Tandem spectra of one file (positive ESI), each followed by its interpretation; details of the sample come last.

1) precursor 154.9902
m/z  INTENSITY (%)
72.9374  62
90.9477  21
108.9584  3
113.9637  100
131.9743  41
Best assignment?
Reads as inorganic or metal-containing ion. Observed at 4.8 min.

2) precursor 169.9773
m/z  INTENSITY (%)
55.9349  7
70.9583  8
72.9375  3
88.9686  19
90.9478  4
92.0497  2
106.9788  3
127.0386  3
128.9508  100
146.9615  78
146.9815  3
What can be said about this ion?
Reads as inorganic or metal-containing ion. Observed at 4.6 min.

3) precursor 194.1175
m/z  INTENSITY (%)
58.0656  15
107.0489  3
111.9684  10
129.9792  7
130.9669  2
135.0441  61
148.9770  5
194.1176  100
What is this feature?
C11H16NO2+; most likely C11H16NO2 as [M]+. No structure assigned. This scan alone may not settle the call. Observed at 5.2 min.
Ranked candidates for C11H16NO2 [M]+: (4-carboxyphenyl)methyl-trimethylazanium, C[N+](C)(C)Cc1ccc(C(=O)O)cc1 (0.43); (3-carboxyphenyl)methyl-trimethylazanium, C[N+](C)(C)Cc1cccc(C(=O)O)c1 (0.03); none of these (0.54)
Assigned peaks: 194.1176: C11H16NO2+ (precursor); 135.0441: C8H7O2+; 107.0489: C7H7O+; 58.0656: C3H8N+

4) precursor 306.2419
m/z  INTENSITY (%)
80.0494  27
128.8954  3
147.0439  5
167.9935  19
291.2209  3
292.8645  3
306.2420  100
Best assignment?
[M]+ of C19H32NO2; a weak lead is 14-pyridin-1-ium-1-yltetradecanoic acid, O=C(O)CCCCCCCCCCCCC[n+]1ccccc1 or something close to it. This scan alone may not settle the call. Observed at 4.4 min.
Ranked candidates for C19H32NO2 [M]+: 14-pyridin-1-ium-1-yltetradecanoic acid, O=C(O)CCCCCCCCCCCCC[n+]1ccccc1 (0.58); none of these (0.42)
Assigned peaks: 306.2420: C19H32NO2+ (precursor); 147.0439: C9H7O2+; 80.0494: C5H6N+

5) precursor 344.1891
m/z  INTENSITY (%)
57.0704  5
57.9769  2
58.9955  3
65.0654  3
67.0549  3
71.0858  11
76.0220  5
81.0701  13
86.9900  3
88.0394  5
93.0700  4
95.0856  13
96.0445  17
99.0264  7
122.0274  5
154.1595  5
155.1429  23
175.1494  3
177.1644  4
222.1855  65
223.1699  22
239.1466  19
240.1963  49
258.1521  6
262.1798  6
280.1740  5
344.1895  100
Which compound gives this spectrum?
C17H30NO4S+; most likely C17H29NO4S as [M+H]+. No structure assigned. Likely class: Carboxylic acids and derivatives. Observed at 4.8 min.
Assigned peaks: 344.1895: C17H30NO4S+ (precursor); 280.1740: C16H26NOS+; 262.1798: C16H24NO2+; 258.1521: C13H24NO2S+; 240.1963: C14H26NO2+; 239.1466: C14H23OS+; 223.1699: C14H23O2+; 222.1855: C14H24NO+; 177.1644: C13H21+; 155.1429: C10H19O+; 154.1595: C10H20N+; 122.0274: C3H8NO2S+; 99.0264: C5H7S+; 96.0445: C5H6NO+; 95.0856: C7H11+; 93.0700: C7H9+; 88.0394: C3H6NO2+; 86.9900: C3H3OS+; 81.0701: C6H9+; 76.0220: C2H6NS+; 71.0858: C5H11+; 67.0549: C5H7+; 58.9955: C2H3S+; 57.0704: C4H9+

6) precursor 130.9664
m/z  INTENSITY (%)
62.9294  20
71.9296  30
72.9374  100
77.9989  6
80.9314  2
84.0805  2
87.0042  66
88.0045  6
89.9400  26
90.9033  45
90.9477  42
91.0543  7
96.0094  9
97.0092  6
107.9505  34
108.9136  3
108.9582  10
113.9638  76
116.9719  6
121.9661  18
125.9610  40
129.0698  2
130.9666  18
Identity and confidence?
Reads as inorganic or metal-containing ion. Observed at 4.9 min.

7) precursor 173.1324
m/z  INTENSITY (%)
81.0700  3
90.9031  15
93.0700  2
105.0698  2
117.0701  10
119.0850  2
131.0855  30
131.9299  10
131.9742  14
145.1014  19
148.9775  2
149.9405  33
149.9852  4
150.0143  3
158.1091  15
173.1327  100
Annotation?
Composition C13H17+; not identified further. Observed at 4.5 min.

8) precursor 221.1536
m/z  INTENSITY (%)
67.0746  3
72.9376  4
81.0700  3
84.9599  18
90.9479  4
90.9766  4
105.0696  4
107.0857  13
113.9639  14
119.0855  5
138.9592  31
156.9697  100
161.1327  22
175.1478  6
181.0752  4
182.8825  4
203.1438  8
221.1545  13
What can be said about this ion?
Ion formula probably C14H21O2+. Much of the strong signal is not assigned to this ion. Observed at 5.1 min.

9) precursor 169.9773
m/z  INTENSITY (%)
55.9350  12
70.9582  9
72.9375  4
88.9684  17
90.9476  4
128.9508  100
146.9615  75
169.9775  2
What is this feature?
Reads as inorganic or metal-containing ion. Observed at 5.1 min.

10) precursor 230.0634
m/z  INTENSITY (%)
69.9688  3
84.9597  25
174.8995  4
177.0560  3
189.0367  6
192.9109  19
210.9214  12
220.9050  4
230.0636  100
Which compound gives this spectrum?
Ion formula probably C13H12NOS+. This scan alone may not settle the call. Observed at 4.9 min.

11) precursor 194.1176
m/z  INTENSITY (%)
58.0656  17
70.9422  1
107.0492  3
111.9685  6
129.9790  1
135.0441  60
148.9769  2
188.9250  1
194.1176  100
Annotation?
Tentatively (4-carboxyphenyl)methyl-trimethylazanium, C[N+](C)(C)Cc1ccc(C(=O)O)cc1 (C11H16NO2, [M]+). Observed at 4.7 min.
Ranked candidates for C11H16NO2 [M]+: (4-carboxyphenyl)methyl-trimethylazanium, C[N+](C)(C)Cc1ccc(C(=O)O)cc1 (0.58); (3-carboxyphenyl)methyl-trimethylazanium, C[N+](C)(C)Cc1cccc(C(=O)O)c1 (0.06); none of these (0.36)
Assigned peaks: 194.1176: C11H16NO2+ (precursor); 135.0441: C8H7O2+; 107.0492: C7H7O+; 58.0656: C3H8N+

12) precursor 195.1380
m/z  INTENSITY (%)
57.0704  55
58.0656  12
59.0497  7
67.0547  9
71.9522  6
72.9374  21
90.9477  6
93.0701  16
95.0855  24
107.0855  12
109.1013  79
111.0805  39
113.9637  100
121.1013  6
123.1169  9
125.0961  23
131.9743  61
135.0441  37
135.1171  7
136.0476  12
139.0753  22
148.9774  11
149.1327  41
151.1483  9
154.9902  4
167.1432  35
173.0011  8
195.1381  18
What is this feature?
C12H19O2+; most likely C12H18O2 as [M+H]+. No structure assigned. Observed at 4.8 min.
Assigned peaks: 195.1381: C12H19O2+ (precursor); 167.1432: C11H19O+; 151.1483: C11H19+; 149.1327: C11H17+; 139.0753: C8H11O2+; 135.1171: C10H15+; 125.0961: C8H13O+; 123.1169: C9H15+; 121.1013: C9H13+; 111.0805: C7H11O+; 109.1013: C8H13+; 107.0855: C8H11+; 95.0855: C7H11+; 93.0701: C7H9+; 67.0547: C5H7+; 59.0497: C3H7O+; 57.0704: C4H9+

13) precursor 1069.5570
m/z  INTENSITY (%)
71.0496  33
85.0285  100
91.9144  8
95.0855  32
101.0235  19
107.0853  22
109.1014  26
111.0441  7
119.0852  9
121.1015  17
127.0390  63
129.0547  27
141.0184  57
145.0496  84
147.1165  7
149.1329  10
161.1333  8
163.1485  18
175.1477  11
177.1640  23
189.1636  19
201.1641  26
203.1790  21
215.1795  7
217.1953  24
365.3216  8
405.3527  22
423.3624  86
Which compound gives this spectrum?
Likely Soyasaponin bg, CC1=C(O)C(=O)CC(OC2CC(C)(C)CC3C4=CCC5C6(C)CCC(OC7OC(C(=O)O)C(O)C(O)C7OC7OC(CO)C(O)C(O)C7OC7OC(C)C(O)C(O)C7O)C(C)(CO)C6CCC5(C)C4(C)CCC23C)O1 or a close isomer (C54H84O21, [M+H]+). Observed at 5.3 min.
Ranked candidates: Soyasaponin bg, CC1=C(O)C(=O)CC(OC2CC(C)(C)CC3C4=CCC5C6(C)CCC(OC7OC(C(=O)O)C(O)C(O)C7OC7OC(CO)C(O)C(O)C7OC7OC(C)C(O)C(O)C7O)C(C)(CO)C6CCC5(C)C4(C)CCC23C)O1 as [M+H]+ (0.21); Primulic acid, CC1OC(OC2C(OC3CCC4(C)C(CCC5(C)C4CC=C4C6CC(C)(C)CCC6(CO)C(O)CC45C)C3(C)C)OC(C(=O)O)C(OC3OC(COC4OC(CO)C(O)C(O)C4O)C(O)C(O)C3O)C2O)C(O)C(O)C1O as [M+H-2H2O]+ (0.03); none of these (0.76)
Assigned peaks: 423.3624: C30H47O+; 405.3527: C30H45+; 365.3216: C27H41+; 217.1953: C16H25+; 215.1795: C16H23+; 203.1790: C15H23+; 201.1641: C15H21+; 189.1636: C14H21+; 177.1640: C13H21+; 175.1477: C13H19+; 163.1485: C12H19+; 161.1333: C12H17+; 149.1329: C11H17+; 147.1165: C11H15+; 145.0496: C6H9O4+; 141.0184: C6H5O4+; 129.0547: C6H9O3+; 127.0390: C6H7O3+; 121.1015: C9H13+; 119.0852: C9H11+; 111.0441: C6H7O2+; 109.1014: C8H13+; 107.0853: C8H11+; 101.0235: C4H5O3+; 95.0855: C7H11+; 85.0285: C4H5O2+; 71.0496: C4H7O+

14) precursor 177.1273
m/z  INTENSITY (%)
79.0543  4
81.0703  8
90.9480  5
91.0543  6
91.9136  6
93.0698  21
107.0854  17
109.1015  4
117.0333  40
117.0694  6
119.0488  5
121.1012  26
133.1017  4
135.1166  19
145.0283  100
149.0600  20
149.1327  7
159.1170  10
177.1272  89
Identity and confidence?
Composition C12H17O+; not identified further. Observed at 4.4 min.

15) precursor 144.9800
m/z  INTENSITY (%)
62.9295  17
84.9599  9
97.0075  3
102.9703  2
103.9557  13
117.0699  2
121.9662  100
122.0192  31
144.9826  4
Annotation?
Reads as inorganic or metal-containing ion. Observed at 4.5 min.

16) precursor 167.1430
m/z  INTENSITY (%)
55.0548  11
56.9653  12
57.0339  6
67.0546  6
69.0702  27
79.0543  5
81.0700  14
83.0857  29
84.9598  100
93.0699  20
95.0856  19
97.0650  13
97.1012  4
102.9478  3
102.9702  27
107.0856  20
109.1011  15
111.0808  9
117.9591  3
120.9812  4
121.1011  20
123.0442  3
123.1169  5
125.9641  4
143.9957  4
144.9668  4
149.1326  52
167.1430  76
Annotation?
Composition C11H19O+; not identified further. Observed at 4.4 min.
Assigned peaks: 167.1430: C11H19O+ (precursor); 149.1326: C11H17+; 123.1169: C9H15+; 121.1011: C9H13+; 111.0808: C7H11O+; 109.1011: C8H13+; 107.0856: C8H11+; 97.0650: C6H9O+; 95.0856: C7H11+; 93.0699: C7H9+; 83.0857: C6H11+; 81.0700: C6H9+; 79.0543: C6H7+; 69.0702: C5H9+; 67.0546: C5H7+; 57.0339: C3H5O+; 55.0548: C4H7+

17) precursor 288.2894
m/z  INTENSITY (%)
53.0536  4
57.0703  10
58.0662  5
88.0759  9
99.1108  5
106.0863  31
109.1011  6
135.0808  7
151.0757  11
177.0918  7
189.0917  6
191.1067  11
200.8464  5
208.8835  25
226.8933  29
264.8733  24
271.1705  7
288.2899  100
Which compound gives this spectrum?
Composition C17H38NO2+; not identified further. Observed at 5.2 min.

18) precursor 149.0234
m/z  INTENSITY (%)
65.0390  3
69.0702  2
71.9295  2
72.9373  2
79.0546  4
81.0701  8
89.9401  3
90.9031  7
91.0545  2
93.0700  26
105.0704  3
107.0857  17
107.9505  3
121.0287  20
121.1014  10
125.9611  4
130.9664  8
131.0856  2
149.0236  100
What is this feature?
Composition C8H5O3+; not identified further. Observed at 5.0 min.

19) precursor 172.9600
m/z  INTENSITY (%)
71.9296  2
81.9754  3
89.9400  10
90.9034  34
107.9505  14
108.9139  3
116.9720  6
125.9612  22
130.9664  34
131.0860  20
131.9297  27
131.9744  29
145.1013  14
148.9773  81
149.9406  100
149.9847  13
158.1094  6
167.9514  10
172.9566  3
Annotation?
Reads as inorganic or metal-containing ion. Observed at 5.3 min.

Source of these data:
Organism or sample type: Mus musculus
Acquired on: Q Exactive
Setting: normal light:dark cycle
Treatment: vehicle (borate-buffered saline)
Latitude and longitude as deposited: 40.10 N, 107.25 W
Material: feces
Method: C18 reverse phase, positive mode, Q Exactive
Time: day -1
Social defeat: SHC
Strain: C57BL/6N
Study: ONR Primary - Stool
Repository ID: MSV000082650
